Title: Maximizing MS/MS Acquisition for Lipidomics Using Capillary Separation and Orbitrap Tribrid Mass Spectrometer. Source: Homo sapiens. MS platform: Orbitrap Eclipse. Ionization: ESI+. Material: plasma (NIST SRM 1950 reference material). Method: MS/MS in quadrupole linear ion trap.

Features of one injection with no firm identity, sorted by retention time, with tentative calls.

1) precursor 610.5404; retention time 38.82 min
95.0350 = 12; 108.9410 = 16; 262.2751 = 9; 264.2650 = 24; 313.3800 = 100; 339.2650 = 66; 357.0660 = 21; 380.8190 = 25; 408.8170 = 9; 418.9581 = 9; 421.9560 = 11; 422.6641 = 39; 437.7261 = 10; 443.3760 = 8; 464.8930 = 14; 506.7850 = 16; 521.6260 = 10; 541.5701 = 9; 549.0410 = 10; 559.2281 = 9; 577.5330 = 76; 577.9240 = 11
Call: No formula scored well. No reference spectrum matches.

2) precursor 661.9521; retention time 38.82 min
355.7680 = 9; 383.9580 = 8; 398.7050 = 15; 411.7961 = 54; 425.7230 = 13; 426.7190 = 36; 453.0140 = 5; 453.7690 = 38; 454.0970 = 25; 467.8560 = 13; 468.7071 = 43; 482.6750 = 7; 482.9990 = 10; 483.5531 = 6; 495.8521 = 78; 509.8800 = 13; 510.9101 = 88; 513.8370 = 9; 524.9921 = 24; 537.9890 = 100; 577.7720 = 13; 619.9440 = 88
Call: Reads as inorganic or metal-containing ion.

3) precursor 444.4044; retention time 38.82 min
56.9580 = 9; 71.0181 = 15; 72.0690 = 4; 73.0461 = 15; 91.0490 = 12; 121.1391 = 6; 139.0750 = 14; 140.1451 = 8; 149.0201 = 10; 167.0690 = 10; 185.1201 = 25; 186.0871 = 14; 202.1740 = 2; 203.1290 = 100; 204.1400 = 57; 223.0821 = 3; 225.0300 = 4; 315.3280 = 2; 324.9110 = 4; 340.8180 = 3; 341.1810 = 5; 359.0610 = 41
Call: Ion C26H54NO4+, likely [M+NH4]+ of C26H50O4; structure open.

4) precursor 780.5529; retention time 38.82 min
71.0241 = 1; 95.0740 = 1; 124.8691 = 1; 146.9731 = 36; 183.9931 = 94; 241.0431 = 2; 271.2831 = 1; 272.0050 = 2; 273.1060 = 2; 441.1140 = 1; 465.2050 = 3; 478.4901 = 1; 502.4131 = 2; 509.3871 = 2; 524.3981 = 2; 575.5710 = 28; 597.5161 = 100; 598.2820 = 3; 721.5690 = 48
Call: Tentative composition C42H80NNaO8P+. This scan alone may not settle the call.

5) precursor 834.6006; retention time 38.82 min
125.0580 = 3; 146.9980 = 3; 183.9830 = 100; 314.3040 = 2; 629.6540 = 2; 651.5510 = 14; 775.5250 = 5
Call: Tentative composition C48H85NO8P+. This scan alone may not settle the call. Some main peaks are unassigned, so the spectrum may be mixed.

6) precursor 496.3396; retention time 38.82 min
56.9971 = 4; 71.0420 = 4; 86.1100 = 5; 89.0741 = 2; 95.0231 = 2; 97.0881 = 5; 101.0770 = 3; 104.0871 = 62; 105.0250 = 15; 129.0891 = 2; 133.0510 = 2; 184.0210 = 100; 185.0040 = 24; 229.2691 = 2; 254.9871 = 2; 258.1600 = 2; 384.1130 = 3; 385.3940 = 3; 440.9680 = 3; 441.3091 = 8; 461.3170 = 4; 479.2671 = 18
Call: Ion formula C24H51NO7P+; adduct and structure open. This scan alone may not settle the call. Some main peaks are unassigned, so the spectrum may be mixed.

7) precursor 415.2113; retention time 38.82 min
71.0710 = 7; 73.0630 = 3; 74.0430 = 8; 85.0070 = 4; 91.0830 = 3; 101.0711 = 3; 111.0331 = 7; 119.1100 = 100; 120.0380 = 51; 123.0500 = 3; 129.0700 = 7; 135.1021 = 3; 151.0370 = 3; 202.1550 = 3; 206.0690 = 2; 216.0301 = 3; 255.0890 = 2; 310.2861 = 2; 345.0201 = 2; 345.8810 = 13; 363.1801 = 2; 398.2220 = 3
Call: Tentative composition C24H31O6+. This scan alone may not settle the call. Some main peaks are unassigned, so the spectrum may be mixed.

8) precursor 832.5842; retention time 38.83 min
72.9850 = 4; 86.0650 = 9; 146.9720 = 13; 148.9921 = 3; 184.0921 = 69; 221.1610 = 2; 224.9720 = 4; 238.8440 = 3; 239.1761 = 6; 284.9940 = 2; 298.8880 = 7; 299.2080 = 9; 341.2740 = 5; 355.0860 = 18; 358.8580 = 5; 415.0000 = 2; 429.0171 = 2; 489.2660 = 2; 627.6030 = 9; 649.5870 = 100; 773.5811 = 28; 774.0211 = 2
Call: Ion C46H84NNaO8P+, likely [M+Na]+ of C46H84NO8P; structure open. This scan alone may not settle the call.
Peak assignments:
- 773.5811 C45H83NaO6P+ loss of CHNO2
- 627.6030 C41H80NaO2+
- 146.9720 C3H2NO4P+•
